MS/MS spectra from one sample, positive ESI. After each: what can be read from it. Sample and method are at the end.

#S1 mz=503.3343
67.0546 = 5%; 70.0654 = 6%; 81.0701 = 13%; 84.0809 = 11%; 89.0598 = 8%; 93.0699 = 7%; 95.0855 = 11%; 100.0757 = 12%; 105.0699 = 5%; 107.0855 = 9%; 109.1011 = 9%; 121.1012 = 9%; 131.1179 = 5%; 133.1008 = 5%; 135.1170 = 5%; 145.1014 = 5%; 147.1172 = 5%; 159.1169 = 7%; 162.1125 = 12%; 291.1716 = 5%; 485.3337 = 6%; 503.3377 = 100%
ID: By mass alone: 162.1125 C7H16NO3+, 159.1169 C12H15+, 147.1172 C11H15+, 145.1014 C11H13+, 135.1170 C10H15+, 131.1179 C6H15N2O+, 121.1012 C9H13+, 109.1011 C8H13+, 107.0855 C8H11+, 105.0699 C8H9+, 100.0757 C5H10NO+, 95.0855 C7H11+, 93.0699 C7H9+, 89.0598 C4H9O2+, 84.0809 C5H10N+, 81.0701 C6H9+, 70.0654 C4H8N+, 67.0546 C5H7+. Often a marker: 89.0598 (polyethylene glycol unit), 84.0809 (lysine or pipecolate immonium), 70.0654 (proline immonium); isomers are possible. No formula scored well. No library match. RT = 4.8 min

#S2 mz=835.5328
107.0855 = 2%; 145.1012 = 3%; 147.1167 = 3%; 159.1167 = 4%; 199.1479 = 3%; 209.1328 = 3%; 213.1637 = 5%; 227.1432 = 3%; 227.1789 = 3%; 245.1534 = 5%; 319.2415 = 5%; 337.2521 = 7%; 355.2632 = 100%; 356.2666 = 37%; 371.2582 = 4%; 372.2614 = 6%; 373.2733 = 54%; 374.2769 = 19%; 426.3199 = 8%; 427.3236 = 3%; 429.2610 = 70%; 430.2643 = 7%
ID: C48H76NaO10+; most likely C24H38O5 as [2M+Na]+. No structure assigned. Another ion of the same compound would help confirm this. Confidence 0.75. RT = 4.9 min.
Fragment ions: 429.2610 C24H38NaO5+; 373.2733 C24H37O3+; 355.2632 C24H35O2+; 337.2521 C24H33O+; 319.2415 C24H31+; 245.1534 C16H21O2+; 213.1637 C16H21+

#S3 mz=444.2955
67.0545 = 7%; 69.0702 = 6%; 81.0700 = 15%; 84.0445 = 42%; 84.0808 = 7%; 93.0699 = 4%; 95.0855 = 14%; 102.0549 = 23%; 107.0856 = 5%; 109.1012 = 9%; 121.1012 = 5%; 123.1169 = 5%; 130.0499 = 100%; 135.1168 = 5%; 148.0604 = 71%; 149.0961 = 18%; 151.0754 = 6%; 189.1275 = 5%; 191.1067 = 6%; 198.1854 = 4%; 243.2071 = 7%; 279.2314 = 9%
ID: [M+H]+ of C23H41NO7; a weak lead is 2-(17-carboxyheptadecanoylamino)pentanedioic acid, O=C(O)CCCCCCCCCCCCCCCCC(=O)NC(CCC(=O)O)C(=O)O or something close to it. Likely class: Carboxylic acids and derivatives. Confidence 0.52. RT = 4.9 min.
Possible structures for C23H41NO7 [M+H]+ (probability): 17% 2-(17-carboxyheptadecanoylamino)pentanedioic acid, O=C(O)CCCCCCCCCCCCCCCCC(=O)NC(CCC(=O)O)C(=O)O; 5% O=C(O)CCC(NC(=O)CCCCCCCC1OC1CCCCCCCCO)C(=O)O (in silico); 4% CCCCCCC(O)CC1OC1CCCCCCCC(=O)NC(CCC(=O)O)C(=O)O (in silico); 74% other
Fragment ions: 279.2314 C18H31O2+; 198.1854 C12H24NO+; 191.1067 C12H15O2+; 189.1275 C13H17O+; 151.0754 C9H11O2+; 149.0961 C10H13O+; 148.0604 C5H10NO4+; 135.1168 C10H15+; 130.0499 C5H8NO3+; 123.1169 C9H15+; 121.1012 C9H13+; 109.1012 C8H13+; 107.0856 C8H11+; 102.0549 C4H8NO2+; 95.0855 C7H11+; 93.0699 C7H9+; 84.0808 C5H10N+; 84.0445 C4H6NO+; 81.0700 C6H9+; 69.0702 C5H9+; 67.0545 C5H7+

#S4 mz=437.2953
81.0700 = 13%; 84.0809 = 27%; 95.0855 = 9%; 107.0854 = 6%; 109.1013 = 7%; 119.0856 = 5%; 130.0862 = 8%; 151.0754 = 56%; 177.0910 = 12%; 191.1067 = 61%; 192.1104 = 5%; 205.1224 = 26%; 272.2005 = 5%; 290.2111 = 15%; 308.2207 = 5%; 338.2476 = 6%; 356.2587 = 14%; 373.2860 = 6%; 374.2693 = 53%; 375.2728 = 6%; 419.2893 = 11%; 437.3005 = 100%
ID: By mass alone: 130.0862 C6H12NO2+, 119.0856 C9H11+, 109.1013 C8H13+, 107.0854 C8H11+, 95.0855 C7H11+, 84.0809 C5H10N+, 81.0700 C6H9+. Often a marker: 84.0809 (lysine or pipecolate immonium); isomers are possible. No formula scored well. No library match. RT = 4.8 min

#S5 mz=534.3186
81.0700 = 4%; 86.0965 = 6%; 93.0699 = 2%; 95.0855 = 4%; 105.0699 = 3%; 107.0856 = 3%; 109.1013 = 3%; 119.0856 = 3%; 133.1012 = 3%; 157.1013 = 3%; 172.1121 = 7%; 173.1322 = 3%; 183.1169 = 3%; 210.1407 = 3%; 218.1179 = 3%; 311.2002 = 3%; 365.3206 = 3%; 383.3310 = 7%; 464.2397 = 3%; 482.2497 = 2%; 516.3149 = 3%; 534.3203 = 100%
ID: By mass alone: 173.1322 C13H17+, 172.1121 C12H14N+, 157.1013 C12H13+, 119.0856 C9H11+, 109.1013 C8H13+, 107.0856 C8H11+, 105.0699 C8H9+, 95.0855 C7H11+, 93.0699 C7H9+, 86.0965 C5H12N+, 81.0700 C6H9+. Often a marker: 86.0965 (leucine or isoleucine immonium); isomers are possible. Ranked ion formulas (unconfirmed): C26H49NO8P+ (91% of fragment height). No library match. RT = 4.8 min

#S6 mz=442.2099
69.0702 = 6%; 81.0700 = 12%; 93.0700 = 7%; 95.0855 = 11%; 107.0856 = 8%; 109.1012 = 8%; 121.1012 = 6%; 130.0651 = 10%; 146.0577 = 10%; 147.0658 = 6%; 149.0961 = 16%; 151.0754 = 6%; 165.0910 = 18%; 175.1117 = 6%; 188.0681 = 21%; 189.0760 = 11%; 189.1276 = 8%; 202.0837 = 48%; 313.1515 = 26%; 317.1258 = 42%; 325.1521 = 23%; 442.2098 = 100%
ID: C25H29N3NaO3+; most likely C25H29N3O3 as [M+Na]+. No structure assigned. Confidence 0.71. RT = 4.8 min.
Fragment ions: 442.2098 C25H29N3NaO3+ (precursor); 325.1521 C17H22N2NaO3+; 317.1258 C18H18N2NaO2+; 313.1515 C16H22N2NaO3+; 202.0837 C10H13NNaO2+; 189.1276 C13H17O+; 189.0760 C9H12NNaO2+•; 188.0681 C9H11NNaO2+; 175.1117 C12H15O+; 165.0910 C10H13O2+; 151.0754 C9H11O2+; 149.0961 C10H13O+; 146.0577 C7H9NNaO+; 130.0651 C9H8N+; 121.1012 C9H13+; 109.1012 C8H13+; 107.0856 C8H11+; 95.0855 C7H11+; 93.0700 C7H9+; 81.0700 C6H9+; 69.0702 C5H9+

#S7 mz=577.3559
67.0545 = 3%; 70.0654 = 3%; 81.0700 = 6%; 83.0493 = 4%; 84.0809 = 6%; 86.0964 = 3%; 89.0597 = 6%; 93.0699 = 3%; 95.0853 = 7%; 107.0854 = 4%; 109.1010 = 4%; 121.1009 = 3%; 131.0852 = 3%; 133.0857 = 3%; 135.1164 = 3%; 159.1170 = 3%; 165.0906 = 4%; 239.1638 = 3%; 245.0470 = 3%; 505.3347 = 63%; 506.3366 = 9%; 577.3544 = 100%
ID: By mass alone: 109.1010 C8H13+, 107.0854 C8H11+, 95.0853 C7H11+, 89.0597 C4H9O2+, 84.0809 C5H10N+, 83.0493 C5H7O+, 81.0700 C6H9+. No formula scored well. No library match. RT = 4.9 min

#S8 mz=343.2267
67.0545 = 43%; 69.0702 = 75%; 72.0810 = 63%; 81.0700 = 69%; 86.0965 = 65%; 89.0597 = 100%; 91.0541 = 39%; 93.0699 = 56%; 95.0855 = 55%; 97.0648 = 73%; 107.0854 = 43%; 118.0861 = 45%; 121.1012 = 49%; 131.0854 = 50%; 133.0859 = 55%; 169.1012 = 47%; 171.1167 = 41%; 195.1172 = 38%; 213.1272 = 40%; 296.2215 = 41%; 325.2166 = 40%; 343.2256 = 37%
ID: Precursor loses H2O to 325.2166. By mass alone: 171.1167 C13H15+, 169.1012 C13H13+, 131.0854 C10H11+, 121.1012 C9H13+, 118.0861 C5H12NO2+, 107.0854 C8H11+, 97.0648 C6H9O+, 95.0855 C7H11+, 93.0699 C7H9+, 91.0541 C7H7+, 89.0597 C4H9O2+, 86.0965 C5H12N+, 81.0700 C6H9+, 72.0810 C4H10N+, 69.0702 C5H9+, 67.0545 C5H7+. Often a marker: 91.0541 (benzyl or tropylium), 89.0597 (polyethylene glycol unit), 86.0965 (leucine or isoleucine immonium); isomers are possible. No formula scored well. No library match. RT = 4.8 min

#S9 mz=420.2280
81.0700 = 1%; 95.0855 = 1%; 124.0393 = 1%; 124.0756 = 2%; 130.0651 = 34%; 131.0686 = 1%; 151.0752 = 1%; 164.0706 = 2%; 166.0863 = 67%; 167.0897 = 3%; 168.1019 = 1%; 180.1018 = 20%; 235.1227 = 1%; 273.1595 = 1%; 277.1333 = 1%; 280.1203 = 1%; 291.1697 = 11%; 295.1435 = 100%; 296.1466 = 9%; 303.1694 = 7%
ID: Ion formula probably C25H30N3O3+. Confidence 0.61. RT = 4.7 min.
Fragment ions: 303.1694 C17H23N2O3+; 295.1435 C18H19N2O2+; 291.1697 C16H23N2O3+; 180.1018 C10H14NO2+; 166.0863 C9H12NO2+; 130.0651 C9H8N+

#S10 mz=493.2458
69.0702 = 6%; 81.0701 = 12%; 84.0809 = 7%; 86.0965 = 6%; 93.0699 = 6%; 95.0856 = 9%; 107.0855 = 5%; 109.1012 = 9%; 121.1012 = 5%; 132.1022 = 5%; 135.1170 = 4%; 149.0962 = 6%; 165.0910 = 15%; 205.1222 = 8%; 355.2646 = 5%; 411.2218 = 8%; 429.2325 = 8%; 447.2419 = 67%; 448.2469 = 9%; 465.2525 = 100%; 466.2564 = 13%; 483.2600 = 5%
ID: Precursor loses CO to 465.2525, CH2O2 to 447.2419. By mass alone: 149.0962 C10H13O+, 121.1012 C9H13+, 109.1012 C8H13+, 107.0855 C8H11+, 95.0856 C7H11+, 93.0699 C7H9+, 86.0965 C5H12N+, 84.0809 C5H10N+, 81.0701 C6H9+, 69.0702 C5H9+. No formula scored well. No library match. RT = 4.9 min

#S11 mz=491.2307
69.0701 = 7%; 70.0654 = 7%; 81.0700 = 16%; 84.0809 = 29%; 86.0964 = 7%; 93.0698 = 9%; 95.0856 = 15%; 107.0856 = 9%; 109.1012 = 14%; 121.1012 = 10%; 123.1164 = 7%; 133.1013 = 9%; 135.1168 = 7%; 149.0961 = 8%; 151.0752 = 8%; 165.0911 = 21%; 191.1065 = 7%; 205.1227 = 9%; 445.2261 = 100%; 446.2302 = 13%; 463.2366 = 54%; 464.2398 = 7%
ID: Precursor loses CO to 463.2366, CH2O2 to 445.2261. By mass alone: 149.0961 C10H13O+, 135.1168 C10H15+, 123.1164 C9H15+, 121.1012 C9H13+, 109.1012 C8H13+, 107.0856 C8H11+, 95.0856 C7H11+, 93.0698 C7H9+, 86.0964 C5H12N+, 84.0809 C5H10N+, 81.0700 C6H9+, 70.0654 C4H8N+, 69.0701 C5H9+. Often a marker: 84.0809 (lysine or pipecolate immonium); isomers are possible. Ranked ion formulas (unconfirmed): C32H31N2O3+ (95% of fragment height). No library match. RT = 4.9 min

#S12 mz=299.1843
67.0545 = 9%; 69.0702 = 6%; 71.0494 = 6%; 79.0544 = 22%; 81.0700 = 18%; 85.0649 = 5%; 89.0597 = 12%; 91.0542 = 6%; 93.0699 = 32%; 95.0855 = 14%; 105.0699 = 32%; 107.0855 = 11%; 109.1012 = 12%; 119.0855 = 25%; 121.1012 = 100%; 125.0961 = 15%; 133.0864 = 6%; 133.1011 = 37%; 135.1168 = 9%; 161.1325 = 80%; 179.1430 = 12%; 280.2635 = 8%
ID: C16H27O5+; most likely C16H26O5 as [M+H]+. No structure assigned. Confidence 0.75. RT = 4.9 min.
Fragment ions: 179.1430 C12H19O+; 161.1325 C12H17+; 135.1168 C10H15+; 125.0961 C8H13O+; 121.1012 C9H13+; 119.0855 C9H11+; 109.1012 C8H13+; 107.0855 C8H11+; 105.0699 C8H9+; 95.0855 C7H11+; 93.0699 C7H9+; 91.0542 C7H7+; 89.0597 C4H9O2+; 85.0649 C5H9O+; 81.0700 C6H9+; 79.0544 C6H7+; 71.0494 C4H7O+; 69.0702 C5H9+; 67.0545 C5H7+

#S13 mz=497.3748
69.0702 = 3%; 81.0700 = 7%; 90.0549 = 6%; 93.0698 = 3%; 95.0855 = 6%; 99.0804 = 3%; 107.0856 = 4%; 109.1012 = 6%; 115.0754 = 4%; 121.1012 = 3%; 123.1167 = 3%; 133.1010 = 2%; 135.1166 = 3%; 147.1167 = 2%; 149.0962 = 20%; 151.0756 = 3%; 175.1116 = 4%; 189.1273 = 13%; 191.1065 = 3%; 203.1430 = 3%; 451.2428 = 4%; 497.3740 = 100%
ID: By mass alone: 149.0962 C10H13O+, 147.1167 C11H15+, 135.1166 C10H15+, 123.1167 C9H15+, 121.1012 C9H13+, 115.0754 C6H11O2+, 109.1012 C8H13+, 107.0856 C8H11+, 99.0804 C6H11O+, 95.0855 C7H11+, 93.0698 C7H9+, 90.0549 C3H8NO2+, 81.0700 C6H9+, 69.0702 C5H9+. Ranked ion formulas (unconfirmed): C31H49N2O3+ (95% of fragment height). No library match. RT = 4.8 min

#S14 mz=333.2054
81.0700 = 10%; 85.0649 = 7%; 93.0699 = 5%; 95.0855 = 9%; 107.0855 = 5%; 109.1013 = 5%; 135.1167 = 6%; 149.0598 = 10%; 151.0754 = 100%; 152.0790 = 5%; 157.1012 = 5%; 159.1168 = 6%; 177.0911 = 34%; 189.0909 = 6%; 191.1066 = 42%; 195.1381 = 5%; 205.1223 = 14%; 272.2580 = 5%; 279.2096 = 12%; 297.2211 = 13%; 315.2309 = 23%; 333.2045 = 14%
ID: C20H29O4+; most likely C20H28O4 as [M+H]+. No structure assigned. Confidence 0.89. RT = 4.8 min.
Possible structures for C20H28O4 [M+H]+ (probability): 39% 7'-carboxy-gamma-tocotrienol, CC(=CCCC1(C)CCc2cc(O)c(C)c(C)c2O1)CCC(=O)O; 11% CCOC(=O)C(C)=CCCC1(C)CCc2cc(O)c(C)c(C)c2O1; 50% other
Fragment ions: 333.2045 C20H29O4+ (precursor); 205.1223 C13H17O2+; 195.1381 C12H19O2+; 191.1066 C12H15O2+; 189.0909 C12H13O2+; 177.0911 C11H13O2+; 159.1168 C12H15+; 157.1012 C12H13+; 151.0754 C9H11O2+; 149.0598 C9H9O2+; 135.1167 C10H15+; 109.1013 C8H13+; 107.0855 C8H11+; 95.0855 C7H11+; 93.0699 C7H9+; 85.0649 C5H9O+; 81.0700 C6H9+

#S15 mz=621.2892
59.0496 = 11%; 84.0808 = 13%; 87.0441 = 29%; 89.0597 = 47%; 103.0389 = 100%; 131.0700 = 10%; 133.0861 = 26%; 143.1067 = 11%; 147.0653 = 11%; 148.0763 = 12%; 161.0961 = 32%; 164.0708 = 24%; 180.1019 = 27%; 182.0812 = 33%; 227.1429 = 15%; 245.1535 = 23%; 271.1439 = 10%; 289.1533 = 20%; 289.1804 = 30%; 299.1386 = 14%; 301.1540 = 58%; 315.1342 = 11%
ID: By mass alone: 143.1067 C8H15O2+, 103.0389 C4H7O3+, 89.0597 C4H9O2+, 87.0441 C4H7O2+, 84.0808 C5H10N+, 59.0496 C3H7O+. Often a marker: 89.0597 (polyethylene glycol unit); isomers are possible. No formula scored well. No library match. RT = 4.8 min

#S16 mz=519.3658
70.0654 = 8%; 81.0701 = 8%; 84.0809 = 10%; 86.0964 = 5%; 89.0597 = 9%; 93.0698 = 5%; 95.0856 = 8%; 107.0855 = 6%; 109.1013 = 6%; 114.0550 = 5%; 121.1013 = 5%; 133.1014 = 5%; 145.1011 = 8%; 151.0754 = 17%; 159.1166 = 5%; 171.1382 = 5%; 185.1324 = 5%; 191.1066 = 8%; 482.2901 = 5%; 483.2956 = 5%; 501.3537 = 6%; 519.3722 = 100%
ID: By mass alone: 171.1382 C10H19O2+, 159.1166 C12H15+, 145.1011 C11H13+, 121.1013 C9H13+, 114.0550 C5H8NO2+, 109.1013 C8H13+, 107.0855 C8H11+, 95.0856 C7H11+, 93.0698 C7H9+, 89.0597 C4H9O2+, 86.0964 C5H12N+, 84.0809 C5H10N+, 81.0701 C6H9+, 70.0654 C4H8N+. Often a marker: 89.0597 (polyethylene glycol unit), 86.0964 (leucine or isoleucine immonium), 84.0809 (lysine or pipecolate immonium); isomers are possible. No formula scored well. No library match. RT = 4.7 min

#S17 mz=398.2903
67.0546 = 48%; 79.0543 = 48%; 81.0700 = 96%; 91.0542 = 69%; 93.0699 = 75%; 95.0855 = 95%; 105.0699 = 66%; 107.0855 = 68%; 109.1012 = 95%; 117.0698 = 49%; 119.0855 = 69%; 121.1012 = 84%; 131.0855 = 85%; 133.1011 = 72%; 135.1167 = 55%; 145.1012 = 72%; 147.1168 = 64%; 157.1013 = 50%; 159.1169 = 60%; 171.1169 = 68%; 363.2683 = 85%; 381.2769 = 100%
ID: The ion is C22H40NO5+. Confidence 0.98. RT = 4.9 min.
Fragment ions: 171.1169 C13H15+; 159.1169 C12H15+; 157.1013 C12H13+; 147.1168 C11H15+; 145.1012 C11H13+; 135.1167 C10H15+; 131.0855 C10H11+; 121.1012 C9H13+; 119.0855 C9H11+; 117.0698 C9H9+; 109.1012 C8H13+; 107.0855 C8H11+; 105.0699 C8H9+; 95.0855 C7H11+; 93.0699 C7H9+; 91.0542 C7H7+; 81.0700 C6H9+; 79.0543 C6H7+; 67.0546 C5H7+

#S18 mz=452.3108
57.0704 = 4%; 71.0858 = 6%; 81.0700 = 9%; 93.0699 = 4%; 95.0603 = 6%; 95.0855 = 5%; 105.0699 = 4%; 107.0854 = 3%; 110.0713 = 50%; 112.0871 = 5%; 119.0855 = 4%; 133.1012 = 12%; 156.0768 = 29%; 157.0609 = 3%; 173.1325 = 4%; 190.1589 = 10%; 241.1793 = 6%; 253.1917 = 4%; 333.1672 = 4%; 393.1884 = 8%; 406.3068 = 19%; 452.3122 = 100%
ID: C24H42N3O5+; most likely C24H41N3O5 as [M+H]+. No structure assigned. Confidence 0.76. RT = 4.9 min.
Possible structures for C24H41N3O5 [M+H]+ (probability): 11% O=C(O)CCCCCCCCCCCCCCCCC(=O)NC(Cc1cnc[nH]1)C(=O)O (in silico); 89% other
Fragment ions: 452.3122 C24H42N3O5+ (precursor); 406.3068 C23H40N3O3+ (CH2O2 lost); 253.1917 C14H25N2O2+; 241.1793 C14H25O3+; 190.1589 C13H20N+; 173.1325 C13H17+; 157.0609 C6H9N2O3+; 156.0768 C6H10N3O2+; 119.0855 C9H11+; 112.0871 C5H10N3+; 110.0713 C5H8N3+; 107.0854 C8H11+; 105.0699 C8H9+; 95.0855 C7H11+; 95.0603 C5H7N2+; 93.0699 C7H9+; 81.0700 C6H9+; 71.0858 C5H11+; 57.0704 C4H9+

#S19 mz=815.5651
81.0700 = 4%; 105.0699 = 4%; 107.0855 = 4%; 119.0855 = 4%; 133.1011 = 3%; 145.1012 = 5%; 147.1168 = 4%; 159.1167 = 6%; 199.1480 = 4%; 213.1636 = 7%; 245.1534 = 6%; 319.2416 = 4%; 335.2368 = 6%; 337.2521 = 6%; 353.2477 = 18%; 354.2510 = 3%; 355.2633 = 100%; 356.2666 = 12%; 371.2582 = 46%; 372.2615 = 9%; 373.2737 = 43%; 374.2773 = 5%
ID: By mass alone: 159.1167 C12H15+, 145.1012 C11H13+. No formula scored well. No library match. RT = 4.9 min

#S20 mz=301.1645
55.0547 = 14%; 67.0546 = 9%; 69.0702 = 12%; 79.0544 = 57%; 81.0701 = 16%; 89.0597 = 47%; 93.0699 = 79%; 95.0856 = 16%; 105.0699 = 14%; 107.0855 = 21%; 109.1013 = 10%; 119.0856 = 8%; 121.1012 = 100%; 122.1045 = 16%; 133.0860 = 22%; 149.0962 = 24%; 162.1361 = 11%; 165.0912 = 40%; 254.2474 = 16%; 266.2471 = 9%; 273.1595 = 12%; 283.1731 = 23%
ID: C15H25O6+; most likely C15H24O6 as [M+H]+. No structure assigned. A better scan would help confirm this. Confidence 0.84. RT = 4.8 min.
Fragment ions: 165.0912 C10H13O2+; 149.0962 C10H13O+; 121.1012 C9H13+; 119.0856 C9H11+; 109.1013 C8H13+; 107.0855 C8H11+; 105.0699 C8H9+; 95.0856 C7H11+; 93.0699 C7H9+; 89.0597 C4H9O2+; 81.0701 C6H9+; 79.0544 C6H7+; 69.0702 C5H9+; 67.0546 C5H7+; 55.0547 C4H7+

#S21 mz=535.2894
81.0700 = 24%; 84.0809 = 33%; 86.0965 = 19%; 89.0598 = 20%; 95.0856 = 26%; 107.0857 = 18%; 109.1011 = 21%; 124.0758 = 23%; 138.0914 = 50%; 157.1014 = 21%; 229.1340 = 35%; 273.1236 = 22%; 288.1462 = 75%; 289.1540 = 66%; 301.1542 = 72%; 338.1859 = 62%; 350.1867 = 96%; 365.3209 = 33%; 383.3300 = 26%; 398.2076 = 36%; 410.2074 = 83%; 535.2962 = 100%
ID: By mass alone: 157.1014 C12H13+, 138.0914 C8H12NO+, 124.0758 C7H10NO+, 109.1011 C8H13+, 107.0857 C8H11+, 95.0856 C7H11+, 89.0598 C4H9O2+, 86.0965 C5H12N+, 84.0809 C5H10N+, 81.0700 C6H9+. Often a marker: 89.0598 (polyethylene glycol unit), 86.0965 (leucine or isoleucine immonium), 84.0809 (lysine or pipecolate immonium); isomers are possible. No formula scored well. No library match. RT = 4.8 min

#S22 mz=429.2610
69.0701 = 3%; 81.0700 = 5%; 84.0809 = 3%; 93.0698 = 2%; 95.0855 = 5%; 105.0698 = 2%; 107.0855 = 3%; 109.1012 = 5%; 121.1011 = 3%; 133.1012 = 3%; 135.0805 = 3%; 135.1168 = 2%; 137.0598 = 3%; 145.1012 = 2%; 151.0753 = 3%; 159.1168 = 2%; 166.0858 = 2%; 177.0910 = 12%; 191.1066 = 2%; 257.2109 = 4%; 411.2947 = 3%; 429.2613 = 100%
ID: By mass alone: 159.1168 C12H15+, 145.1012 C11H13+, 135.1168 C10H15+, 135.0805 C9H11O+, 121.1011 C9H13+, 109.1012 C8H13+, 107.0855 C8H11+, 105.0698 C8H9+, 95.0855 C7H11+, 93.0698 C7H9+, 84.0809 C5H10N+, 81.0700 C6H9+, 69.0701 C5H9+. Often a marker: 84.0809 (lysine or pipecolate immonium); isomers are possible. No formula scored well. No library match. RT = 4.8 min

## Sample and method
Organism: Homo sapiens
Acquired on: Q Exactive
Study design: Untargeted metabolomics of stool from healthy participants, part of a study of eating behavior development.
Sample metadata: material: stool; extract: ethanol-water (9:1); method: C18 RP-UHPLC, Q Exactive, positive mode; clinical group: healthy
Project: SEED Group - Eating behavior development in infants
